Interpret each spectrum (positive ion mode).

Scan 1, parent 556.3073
[110.069|0.18, 120.079|0.15 = C8H10N+, 129.101|0.44 = C6H13N2O+, 132.099|0.12, 155.082|0.16 = C7H11N2O2+, 167.089|0.12, 173.126|0.11, 180.079|0.09 = C13H10N+, 183.151|0.11, 187.109|0.11, 195.081|0.10 = C14H11O+, 197.101|0.25, 197.130|0.08 = C15H17+, 200.138|0.26 = C9H18N3O2+, 201.095|0.13 = C7H13N4O3+, 201.122|0.15 = C9H17N2O3+, 203.138|0.11 = C9H19N2O3+, 207.085|0.10, 208.069|0.14 = C9H10N3O3+, 215.140|0.16 = C10H19N2O3+, 225.096|1.00 = C9H13N4O3+, 226.102|0.13, 228.131|0.08 = C10H18N3O3+, 229.152|0.77, 230.156|0.12, 231.153|0.09, 258.103|0.09, 267.110|0.10 = C16H15N2O2+, 294.124|0.20, 312.132|0.23 = C17H18N3O3+, 326.155|0.10, 326.205|0.36 = C16H28N3O4+, 327.205|0.16 = C20H27N2O2+, 330.127|0.10, 407.208|0.10, 425.211|0.09]
Annotation: Best ion formula, uncertain: C29H42N5O6+. A better scan would help confirm this. Elutes at 3.3 min.

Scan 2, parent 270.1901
[110.070|0.22 = C5H8N3+, 112.085|0.20, 112.111|0.23 = C7H14N+, 120.077|0.13 = C3H10N3O2+, 129.100|0.25, 132.073|0.20, 138.065|0.15 = C6H8N3O+, 138.126|0.43 = C9H16N+, 139.075|0.37 = C8H11O2+, 140.069|0.98 = C7H10NO2+, 140.106|0.14 = C8H14NO+, 141.069|0.16, 147.077|0.12, 150.055|0.13, 152.144|0.23, 157.108|0.42 = C6H13N4O+, 158.116|0.50 = C8H16NO2+, 166.115|0.17, 169.075|0.18, 170.102|0.13 = C6H12N5O+, 175.113|0.36, 181.092|0.15, 182.078|0.14, 183.147|0.38, 192.148|0.22 = C11H18N3+ loss of CH6N2O2, 193.135|0.14, 211.129|0.17, 222.155|0.23, 224.111|0.16, 225.163|0.23, 238.156|0.23, 240.117|0.21, 240.171|1.00, 242.193|0.20, 250.156|0.43, 251.156|0.14]
Annotation: Best ion formula, uncertain: C12H24N5O2+. A better scan would help confirm this. Elutes at 3.2 min.
Structure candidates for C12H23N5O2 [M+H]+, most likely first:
  cyclo(L-Leu-Arg), CC(C)CC1NC(=O)C(CCCNC(=N)N)NC1=O: 27%
  something else: 73%

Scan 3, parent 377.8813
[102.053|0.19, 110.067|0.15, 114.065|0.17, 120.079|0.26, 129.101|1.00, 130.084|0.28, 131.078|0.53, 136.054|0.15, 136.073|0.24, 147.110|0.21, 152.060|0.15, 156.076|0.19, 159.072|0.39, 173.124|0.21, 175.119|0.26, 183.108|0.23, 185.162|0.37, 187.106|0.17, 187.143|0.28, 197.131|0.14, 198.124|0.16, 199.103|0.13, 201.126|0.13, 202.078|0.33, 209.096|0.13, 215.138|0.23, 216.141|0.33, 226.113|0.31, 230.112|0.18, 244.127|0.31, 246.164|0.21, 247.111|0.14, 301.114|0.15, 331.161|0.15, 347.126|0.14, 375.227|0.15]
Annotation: By mass alone: 102.053 C4H8NO2+. Elutes at 3.0 min.

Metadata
Source given for the study: animalia
Instrument: maXis
Preparation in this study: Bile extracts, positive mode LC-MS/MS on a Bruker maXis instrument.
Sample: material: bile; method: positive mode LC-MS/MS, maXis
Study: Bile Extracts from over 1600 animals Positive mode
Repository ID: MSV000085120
